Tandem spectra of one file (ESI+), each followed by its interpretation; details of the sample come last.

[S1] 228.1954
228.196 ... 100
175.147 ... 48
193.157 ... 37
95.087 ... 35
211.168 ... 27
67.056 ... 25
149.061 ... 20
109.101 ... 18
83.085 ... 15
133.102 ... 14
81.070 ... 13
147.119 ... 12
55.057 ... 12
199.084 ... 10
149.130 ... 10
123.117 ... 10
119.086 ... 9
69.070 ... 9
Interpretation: Ion formula C13H26NO2+; adduct and structure open. It comes off at 31 s.

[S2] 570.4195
570.417 ... 100 = C28H60NO10+ (precursor)
227.200 ... 73 = C14H27O2+
553.393 ... 21 = C28H57O10+
510.286 ... 5
451.255 ... 4
133.086 ... 4 = C6H13O3+
469.263 ... 3
Interpretation: Likely CCCCCCCCCCCC(=O)OCCOCCOCCOCCOCCOCCOCCOCCO or a close isomer (C28H56O10, [M+NH4]+). Likely class: Fatty Acyls. It comes off at 75 s.
Structure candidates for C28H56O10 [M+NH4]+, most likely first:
- CCCCCCCCCCCC(=O)OCCOCCOCCOCCOCCOCCOCCOCCO 73%
- other 27%

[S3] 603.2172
603.221 ... 100 = C33H32N4NaO6+ (precursor)
291.108 ... 26
559.231 ... 11 = C32H32N4NaO4+
335.099 ... 8
317.088 ... 3
583.255 ... 3
584.252 ... 3
136.939 ... 2
309.119 ... 2
308.851 ... 2
243.018 ... 2
585.195 ... 2
504.807 ... 2
332.895 ... 2
234.913 ... 1
422.993 ... 1
218.943 ... 1
585.246 ... 1
Interpretation: Tentative composition C33H32N4NaO6+. Another ion of the same compound would help confirm this. It comes off at 24 s.

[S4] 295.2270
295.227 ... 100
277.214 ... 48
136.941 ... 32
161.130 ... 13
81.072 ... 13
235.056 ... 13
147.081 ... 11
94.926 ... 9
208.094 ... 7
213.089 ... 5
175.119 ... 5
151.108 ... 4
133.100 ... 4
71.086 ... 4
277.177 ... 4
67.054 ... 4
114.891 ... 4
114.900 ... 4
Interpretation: Ion formula C18H31O3+; adduct and structure open. It comes off at 31 s.

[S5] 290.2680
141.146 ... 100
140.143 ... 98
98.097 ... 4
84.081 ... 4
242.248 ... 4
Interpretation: Tentative composition C16H36NO3+. It comes off at 51 s.

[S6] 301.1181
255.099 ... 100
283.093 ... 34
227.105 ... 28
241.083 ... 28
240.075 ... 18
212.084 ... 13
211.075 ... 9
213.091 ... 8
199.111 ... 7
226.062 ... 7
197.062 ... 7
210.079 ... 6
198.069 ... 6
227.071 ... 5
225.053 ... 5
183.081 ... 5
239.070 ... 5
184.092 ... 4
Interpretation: Ion formula C16H17N2O4+; adduct and structure open. This scan alone may not settle the call. It comes off at 21 s.

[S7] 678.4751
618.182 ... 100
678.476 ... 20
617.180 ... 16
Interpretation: Ion formula C35H68NO11+; adduct and structure open. This scan alone may not settle the call. Some main peaks are unassigned, so the spectrum may be mixed. It comes off at 79 s.

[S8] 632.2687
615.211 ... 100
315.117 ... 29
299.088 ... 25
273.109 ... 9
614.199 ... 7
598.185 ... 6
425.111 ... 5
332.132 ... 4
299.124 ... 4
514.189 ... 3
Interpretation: Tentative composition C33H38N5O8+. Another ion of the same compound would help confirm this. It comes off at 19 s.

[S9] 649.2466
649.247 ... 100 = C33H37N4O10+ (precursor)
299.139 ... 31 = C17H19N2O3+
631.234 ... 12
471.176 ... 10 = C24H27N2O8+
513.214 ... 7
301.119 ... 7 = C16H17N2O4+
531.225 ... 7
632.237 ... 7
453.163 ... 5
589.248 ... 5
632.354 ... 4
427.150 ... 4 = C22H23N2O7+
445.158 ... 3
319.128 ... 3 = C16H19N2O5+
300.141 ... 3
331.130 ... 3 = C17H19N2O5+
231.113 ... 3 = C13H15N2O2+
255.114 ... 3 = C15H15N2O2+
Interpretation: C33H37N4O10+; most likely C33H36N4O10 as [M+H]+. No structure assigned. It comes off at 22 s.

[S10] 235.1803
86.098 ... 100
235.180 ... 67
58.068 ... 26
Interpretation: Tentative composition C14H23N2O+. This scan alone may not settle the call. It comes off at 39 s.

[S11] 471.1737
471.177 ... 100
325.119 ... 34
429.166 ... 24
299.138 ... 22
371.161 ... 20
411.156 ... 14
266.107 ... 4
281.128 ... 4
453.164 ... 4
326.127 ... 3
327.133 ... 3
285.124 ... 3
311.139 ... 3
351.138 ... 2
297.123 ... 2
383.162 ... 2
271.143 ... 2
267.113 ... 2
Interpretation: Tentative formulas, best first: C24H27N2O8+ (92% of fragment height); C22H28N2NaO8+ (97% of fragment height). Mass differences fit H2O to 453.164. It comes off at 21 s.

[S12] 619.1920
619.193 ... 100 = C33H32KN4O6+ (precursor)
351.075 ... 21
575.205 ... 15 = C32H32KN4O4+
307.084 ... 6
333.064 ... 3
617.217 ... 1
601.187 ... 1 = C33H30KN4O5+
335.080 ... 1
323.078 ... 1
302.147 ... 1
Interpretation: Tentative composition C33H32KN4O6+. Another ion of the same compound would help confirm this. It comes off at 24 s.

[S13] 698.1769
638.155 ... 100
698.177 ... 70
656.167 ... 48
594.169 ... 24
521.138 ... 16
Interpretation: Tentative formulas, best first: C26H36NO21+ (100% of fragment height). Mass differences fit C2H2O to 656.167, C2H4O2 to 638.155. It comes off at 76 s.

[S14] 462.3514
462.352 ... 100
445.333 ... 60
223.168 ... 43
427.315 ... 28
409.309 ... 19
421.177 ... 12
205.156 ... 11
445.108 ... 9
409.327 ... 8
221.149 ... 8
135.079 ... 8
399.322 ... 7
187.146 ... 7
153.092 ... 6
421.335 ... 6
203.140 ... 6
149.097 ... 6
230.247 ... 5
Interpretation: Mass differences fit H2O + NH3 to 427.315. It comes off at 65 s.

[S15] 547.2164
547.218 ... 100 = C29H31N4O7+ (precursor)
530.192 ... 80 = C29H28N3O7+
529.208 ... 43 = C29H29N4O6+
511.196 ... 19 = C29H27N4O5+
341.112 ... 17 = C18H17N2O5+
512.182 ... 14 = C29H26N3O6+
257.092 ... 13 = C14H13N2O3+
295.108 ... 6 = C17H15N2O3+
314.104 ... 6 = C17H16NO5+
229.097 ... 5 = C13H13N2O2+
457.186 ... 5 = C26H25N4O4+
299.102 ... 4 = C16H15N2O4+
467.206 ... 4
325.118 ... 4 = C18H17N2O4+
172.075 ... 4 = C11H10NO+
483.202 ... 3 = C28H27N4O4+
484.185 ... 3
429.192 ... 3
Interpretation: C29H31N4O7+; most likely C29H30N4O7 as [M+H]+. No structure assigned. It comes off at 21 s.

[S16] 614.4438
614.445 ... 100 = C30H64NO11+ (precursor)
555.166 ... 55
227.200 ... 46 = C14H27O2+
597.422 ... 19 = C30H61O11+
496.156 ... 9
541.156 ... 3
579.409 ... 2
579.446 ... 2
271.225 ... 2
Interpretation: Tentative composition C30H64NO11+. It comes off at 78 s.

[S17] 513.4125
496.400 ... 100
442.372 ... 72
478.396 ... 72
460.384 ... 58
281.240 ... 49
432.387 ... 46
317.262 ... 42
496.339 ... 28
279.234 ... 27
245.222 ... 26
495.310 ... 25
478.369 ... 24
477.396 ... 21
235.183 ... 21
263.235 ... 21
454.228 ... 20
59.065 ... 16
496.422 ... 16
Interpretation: Tentative composition C30H57O6+. Another ion of the same compound would help confirm this. It comes off at 78 s.

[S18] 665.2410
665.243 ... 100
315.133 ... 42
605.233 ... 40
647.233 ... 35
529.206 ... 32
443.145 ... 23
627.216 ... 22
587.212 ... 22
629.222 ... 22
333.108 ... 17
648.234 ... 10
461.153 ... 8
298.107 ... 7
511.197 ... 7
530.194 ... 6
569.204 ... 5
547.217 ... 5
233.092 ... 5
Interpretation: Mass differences fit H2O to 647.233, 2 H2O to 629.222. It comes off at 22 s.

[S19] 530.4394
281.246 ... 100 = C18H33O2+
317.267 ... 50 = C18H37O4+
299.257 ... 40 = C18H35O3+
389.270 ... 30
263.240 ... 23
495.402 ... 22 = C30H55O5+
477.388 ... 20
530.440 ... 13 = C30H60NO6+ (precursor)
513.421 ... 13
245.228 ... 12
88.112 ... 12
207.176 ... 9
513.404 ... 8
261.203 ... 8
135.117 ... 7 = C10H15+
459.386 ... 7 = C30H51O3+
179.141 ... 6
171.096 ... 5
Interpretation: C30H60NO6+; most likely C30H56O6 as [M+NH4]+. No structure assigned. It comes off at 78 s.

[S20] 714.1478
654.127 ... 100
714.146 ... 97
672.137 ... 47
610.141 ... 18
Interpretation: Tentative formulas, best first: C27H33NNaO20+ (92% of fragment height). Mass differences fit C2H2O to 672.137, C2H4O2 to 654.127. It comes off at 74 s.

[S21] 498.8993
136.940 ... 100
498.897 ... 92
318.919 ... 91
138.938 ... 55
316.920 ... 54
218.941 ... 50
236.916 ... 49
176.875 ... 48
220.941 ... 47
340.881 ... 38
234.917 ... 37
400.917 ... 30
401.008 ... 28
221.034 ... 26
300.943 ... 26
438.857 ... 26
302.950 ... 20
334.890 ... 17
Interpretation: Reads as inorganic or metal-containing ion. It comes off at 29 s.

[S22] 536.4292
501.392 ... 100 = C32H53O4+
519.405 ... 54 = C32H55O5+
483.382 ... 22 = C32H51O3+
465.372 ... 22 = C32H49O2+
340.255 ... 15
405.299 ... 14 = C25H41O4+
339.249 ... 12
519.232 ... 8
223.170 ... 8 = C14H23O2+
387.284 ... 7
403.352 ... 7
389.339 ... 7 = C26H45O2+
277.213 ... 7
369.278 ... 7
455.386 ... 6 = C31H51O2+
419.317 ... 6 = C26H43O4+
253.188 ... 4
403.288 ... 4
Interpretation: C32H58NO5+; most likely C32H54O5 as [M+NH4]+. No structure assigned. It comes off at 78 s.

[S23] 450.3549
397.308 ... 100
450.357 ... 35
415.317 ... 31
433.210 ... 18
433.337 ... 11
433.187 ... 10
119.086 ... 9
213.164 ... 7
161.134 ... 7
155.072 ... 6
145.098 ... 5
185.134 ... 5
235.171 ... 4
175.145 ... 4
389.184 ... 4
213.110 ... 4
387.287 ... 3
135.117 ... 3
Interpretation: Mass differences fit H2O + NH3 to 415.317. Small ions: 119.086 C9H11+. It comes off at 70 s.

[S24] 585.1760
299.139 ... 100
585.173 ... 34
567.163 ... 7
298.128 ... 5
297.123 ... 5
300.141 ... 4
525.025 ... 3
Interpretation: Tentative formulas, best first: C21H33N2O17+ (75% of fragment height). It comes off at 30 s.

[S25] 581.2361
283.107 ... 100 = C16H15N2O3+
581.237 ... 78 = C33H33N4O6+ (precursor)
295.107 ... 19 = C17H15N2O3+
241.097 ... 18 = C14H13N2O2+
253.096 ... 9 = C15H13N2O2+
537.252 ... 6 = C32H33N4O4+
463.209 ... 5
255.112 ... 4
522.219 ... 3
297.121 ... 3
Interpretation: Tentative composition C33H33N4O6+. It comes off at 78 s.

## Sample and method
Species: Homo sapiens
Clinical group: Coats disease
Title: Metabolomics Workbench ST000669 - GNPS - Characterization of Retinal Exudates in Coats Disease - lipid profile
